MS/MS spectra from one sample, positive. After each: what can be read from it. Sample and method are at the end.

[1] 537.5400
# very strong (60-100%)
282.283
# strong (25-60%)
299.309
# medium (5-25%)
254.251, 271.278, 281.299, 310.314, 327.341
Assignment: Likely formula C34H68N2O2 ([M+H]+, ion C34H69N2O2+). Likely class: Fatty Acyls. Retention 64.6 min.
Ranked candidates for C34H68N2O2 [M+H]+: N-[2-(hexadecanoylamino)ethyl]hexadecanamide, CCCCCCCCCCCCCCCC(=O)NCCNC(=O)CCCCCCCCCCCCCCC (0.30); CCCCCCCCCCCCCCCCCC(=O)NCCNC(=O)CCCCCCCCCCCCC (in silico) (0.04); none of these (0.66)
Annotated peaks: 254.251: C16H32NO+; 271.278: C16H35N2O+; 281.299: C18H37N2+; 282.283: C18H36NO+; 299.309: C18H39N2O+; 310.314: C20H40NO+; 327.341: C20H43N2O+

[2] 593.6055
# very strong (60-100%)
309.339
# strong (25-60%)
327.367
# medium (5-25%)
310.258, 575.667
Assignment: Tentative composition C38H77N2O2+. A better scan would help confirm this. Retention 64.1 min.

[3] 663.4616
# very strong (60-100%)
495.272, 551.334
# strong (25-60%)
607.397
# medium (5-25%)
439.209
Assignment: Likely Tris(2,4-di-tert-butylphenyl)phosphate, CC(C)(C)c1ccc(OP(=O)(Oc2ccc(C(C)(C)C)cc2C(C)(C)C)Oc2ccc(C(C)(C)C)cc2C(C)(C)C)c(C(C)(C)C)c1 (C42H63O4P, [M+H]+). Likely class: Organic phosphoric acids and derivatives. Retention 64.2 min.
Ranked candidates for C42H63O4P [M+H]+: Tris(2,4-di-tert-butylphenyl)phosphate, CC(C)(C)c1ccc(OP(=O)(Oc2ccc(C(C)(C)C)cc2C(C)(C)C)Oc2ccc(C(C)(C)C)cc2C(C)(C)C)c(C(C)(C)C)c1 (0.80); tris(3,5-ditert-butylphenyl) phosphate, CC(C)(C)c1cc(OP(=O)(Oc2cc(C(C)(C)C)cc(C(C)(C)C)c2)Oc2cc(C(C)(C)C)cc(C(C)(C)C)c2)cc(C(C)(C)C)c1 (0.04); none of these (0.16)
Annotated peaks: 439.209: C26H32O4P+; 495.272: C30H40O4P+; 551.334: C34H48O4P+; 607.397: C38H56O4P+

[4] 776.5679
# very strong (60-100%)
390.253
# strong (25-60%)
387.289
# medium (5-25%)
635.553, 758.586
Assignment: Tentative composition C45H79NO7P+. Retention 64.4 min.

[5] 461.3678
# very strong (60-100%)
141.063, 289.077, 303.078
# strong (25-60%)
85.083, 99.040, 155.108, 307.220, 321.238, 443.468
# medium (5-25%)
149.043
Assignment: Tentative composition C29H49O4+. A better scan would help confirm this. Much of the strong signal is not assigned to this ion. Retention 64.2 min.

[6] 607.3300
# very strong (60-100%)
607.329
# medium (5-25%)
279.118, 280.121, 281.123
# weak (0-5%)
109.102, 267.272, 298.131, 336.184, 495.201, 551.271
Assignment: Low-mass fragments fit 109.102 C8H13+. Formula: undetermined. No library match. Retention 64.2 min.

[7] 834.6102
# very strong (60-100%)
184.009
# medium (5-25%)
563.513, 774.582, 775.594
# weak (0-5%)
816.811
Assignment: Tentative composition C48H85NO8P+. Retention 64.6 min.

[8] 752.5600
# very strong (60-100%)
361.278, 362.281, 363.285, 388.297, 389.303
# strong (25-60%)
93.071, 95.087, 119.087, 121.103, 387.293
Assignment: Low-mass fragments fit 121.103 C9H13+, 119.087 C9H11+, 95.087 C7H11+, 93.071 C7H9+. Formula: undetermined. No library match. Retention 64.2 min.

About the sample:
Organism: Mus musculus
Acquired on: LTQ Orbitrap Velos
Preparation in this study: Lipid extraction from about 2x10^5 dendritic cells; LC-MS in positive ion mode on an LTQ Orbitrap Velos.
Run details: material: dendritic cells; method: lipidomics, positive mode, LTQ Orbitrap Velos; time: 24 h; treatment: mock inoculum
Study: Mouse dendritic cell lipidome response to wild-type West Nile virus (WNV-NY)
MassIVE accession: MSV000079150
